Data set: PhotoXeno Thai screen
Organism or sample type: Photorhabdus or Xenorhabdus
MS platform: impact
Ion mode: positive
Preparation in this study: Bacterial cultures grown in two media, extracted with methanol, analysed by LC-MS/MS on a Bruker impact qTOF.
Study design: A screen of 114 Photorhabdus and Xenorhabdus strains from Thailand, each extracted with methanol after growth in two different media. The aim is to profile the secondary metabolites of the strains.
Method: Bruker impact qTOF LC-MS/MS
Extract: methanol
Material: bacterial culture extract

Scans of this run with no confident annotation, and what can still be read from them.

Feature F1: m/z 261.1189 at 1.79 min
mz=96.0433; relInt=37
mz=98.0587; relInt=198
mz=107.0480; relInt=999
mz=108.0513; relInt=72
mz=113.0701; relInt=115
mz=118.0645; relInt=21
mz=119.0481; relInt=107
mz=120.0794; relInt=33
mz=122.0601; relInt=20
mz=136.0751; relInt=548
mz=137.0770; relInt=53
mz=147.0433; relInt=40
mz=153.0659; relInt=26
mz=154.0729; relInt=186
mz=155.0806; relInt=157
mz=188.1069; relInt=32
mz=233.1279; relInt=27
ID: Likely cyclo(tyrosyl-prolyl), O=C1NC(Cc2ccc(O)cc2)C(=O)N2CCCC12 or a close isomer (C14H16N2O3, [M+H]+). Class: Carboxylic acids and derivatives. (p = 0.87).
Possible structures for C14H16N2O3 [M+H]+ (probability): cyclo(tyrosyl-prolyl), O=C1NC(Cc2ccc(O)cc2)C(=O)N2CCCC12 (87%); O=C1NC2CCCN(C2=O)C1Cc1ccc(O)cc1 (4%); other (9%)
Peaks: 98.0587 = C5H8NO+; 107.0480 = C7H7O+; 113.0701 = C5H9N2O+; 119.0481 = C8H7O+; 136.0751 = C8H10NO+; 147.0433 = C9H7O2+; 155.0806 = C7H11N2O2+

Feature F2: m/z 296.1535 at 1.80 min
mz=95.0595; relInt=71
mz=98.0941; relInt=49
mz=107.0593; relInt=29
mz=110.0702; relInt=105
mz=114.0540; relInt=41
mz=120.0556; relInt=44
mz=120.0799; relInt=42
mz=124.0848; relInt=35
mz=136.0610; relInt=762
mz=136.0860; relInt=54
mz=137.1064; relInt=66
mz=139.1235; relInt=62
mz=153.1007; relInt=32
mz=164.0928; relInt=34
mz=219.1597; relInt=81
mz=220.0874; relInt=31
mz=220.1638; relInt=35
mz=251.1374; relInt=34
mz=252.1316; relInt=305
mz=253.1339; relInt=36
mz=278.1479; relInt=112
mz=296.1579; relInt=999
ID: By mass alone: 139.1235 C8H15N2+, 98.0941 C6H12N+. No confident formula. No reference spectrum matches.

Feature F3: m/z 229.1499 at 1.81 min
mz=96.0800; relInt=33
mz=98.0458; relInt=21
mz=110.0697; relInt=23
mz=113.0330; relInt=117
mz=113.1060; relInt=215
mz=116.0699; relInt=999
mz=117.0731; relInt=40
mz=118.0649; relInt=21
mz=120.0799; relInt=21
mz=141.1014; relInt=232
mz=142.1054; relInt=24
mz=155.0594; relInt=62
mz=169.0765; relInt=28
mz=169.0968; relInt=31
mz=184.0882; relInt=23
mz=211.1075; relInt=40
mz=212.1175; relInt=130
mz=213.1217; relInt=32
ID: No confident formula. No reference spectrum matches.

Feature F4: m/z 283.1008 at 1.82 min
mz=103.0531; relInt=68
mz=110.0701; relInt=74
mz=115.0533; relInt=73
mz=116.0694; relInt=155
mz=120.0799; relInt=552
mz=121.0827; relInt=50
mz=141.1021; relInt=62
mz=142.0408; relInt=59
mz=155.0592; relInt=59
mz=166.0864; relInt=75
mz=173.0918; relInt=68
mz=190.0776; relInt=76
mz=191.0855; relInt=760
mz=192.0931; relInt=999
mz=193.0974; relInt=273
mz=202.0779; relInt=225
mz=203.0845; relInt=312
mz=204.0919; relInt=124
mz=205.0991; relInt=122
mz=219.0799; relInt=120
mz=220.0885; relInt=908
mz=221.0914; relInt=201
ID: Ion formula probably C14H16N2NaO3+. Another ion of the same compound would help confirm this. Some main peaks are unassigned, so the spectrum may be mixed.

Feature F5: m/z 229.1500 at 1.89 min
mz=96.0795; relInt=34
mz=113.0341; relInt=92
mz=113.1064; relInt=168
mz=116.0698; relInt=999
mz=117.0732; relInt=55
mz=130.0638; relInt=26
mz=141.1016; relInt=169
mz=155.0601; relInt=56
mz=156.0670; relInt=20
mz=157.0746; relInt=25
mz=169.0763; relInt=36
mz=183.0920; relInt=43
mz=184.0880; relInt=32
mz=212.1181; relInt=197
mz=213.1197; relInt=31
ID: No confident formula. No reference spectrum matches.

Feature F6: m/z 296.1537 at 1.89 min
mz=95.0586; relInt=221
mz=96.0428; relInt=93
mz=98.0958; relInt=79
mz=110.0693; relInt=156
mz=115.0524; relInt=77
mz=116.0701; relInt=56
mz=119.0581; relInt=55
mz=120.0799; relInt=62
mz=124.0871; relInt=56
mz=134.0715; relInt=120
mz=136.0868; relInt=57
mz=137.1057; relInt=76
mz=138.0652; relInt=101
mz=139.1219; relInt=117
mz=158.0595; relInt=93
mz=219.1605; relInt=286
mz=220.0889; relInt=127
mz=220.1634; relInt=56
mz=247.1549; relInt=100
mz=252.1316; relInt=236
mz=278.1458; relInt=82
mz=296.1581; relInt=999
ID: Precursor loses H2O to 278.1458. By mass alone: 116.0701 C5H10NO2+, 98.0958 C6H12N+. No confident formula. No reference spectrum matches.

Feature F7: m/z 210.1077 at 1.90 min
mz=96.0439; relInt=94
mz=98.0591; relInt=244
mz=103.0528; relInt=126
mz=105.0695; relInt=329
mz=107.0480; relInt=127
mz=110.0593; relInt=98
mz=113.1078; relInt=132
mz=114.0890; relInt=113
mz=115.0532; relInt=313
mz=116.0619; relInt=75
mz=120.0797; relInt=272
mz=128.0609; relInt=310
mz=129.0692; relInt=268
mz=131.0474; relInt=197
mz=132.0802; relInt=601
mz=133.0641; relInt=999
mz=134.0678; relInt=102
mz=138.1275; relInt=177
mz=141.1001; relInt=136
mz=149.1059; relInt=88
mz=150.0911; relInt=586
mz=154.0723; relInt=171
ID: By mass alone: 138.1275 C9H16N+. No confident formula. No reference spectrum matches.

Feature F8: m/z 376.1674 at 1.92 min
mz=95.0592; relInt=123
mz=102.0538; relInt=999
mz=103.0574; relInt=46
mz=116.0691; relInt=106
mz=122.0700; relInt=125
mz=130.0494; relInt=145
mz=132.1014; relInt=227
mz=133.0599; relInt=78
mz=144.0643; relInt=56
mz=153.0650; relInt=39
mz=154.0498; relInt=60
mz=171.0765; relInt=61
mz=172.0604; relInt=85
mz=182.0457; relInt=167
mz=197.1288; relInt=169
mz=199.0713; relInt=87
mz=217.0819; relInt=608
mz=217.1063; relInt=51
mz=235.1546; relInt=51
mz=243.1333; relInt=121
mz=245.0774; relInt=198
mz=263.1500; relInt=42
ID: Likely formula C15H25N3O8 ([M+H]+, ion C15H26N3O8+). Class: Polypeptides. (p = 0.97).
Possible structures for C15H25N3O8 [M+H]+ (probability): Asp-Glu-Ile, CCC(C)C(NC(=O)C(CCC(=O)O)NC(=O)C(N)CC(=O)O)C(=O)O (7%); Asp-Glu-Leu, CC(C)CC(NC(=O)C(CCC(=O)O)NC(=O)C(N)CC(=O)O)C(=O)O (6%); other (87%)
Peaks: 95.0592 = C5H7N2+; 102.0538 = C4H8NO2+; 116.0691 = C5H10NO2+; 122.0700 = C6H8N3+; 130.0494 = C5H8NO3+; 132.1014 = C6H14NO2+; 133.0599 = C4H9N2O3+; 144.0643 = C6H10NO3+; 154.0498 = C7H8NO3+; 171.0765 = C7H11N2O3+; 172.0604 = C7H10NO4+; 197.1288 = C10H17N2O2+; 199.0713 = C8H11N2O4+; 217.0819 = C8H13N2O5+; 217.1063 = C10H17O5+; 235.1546 = C11H23O5+; 243.1333 = C11H19N2O4+; 263.1500 = C12H23O6+
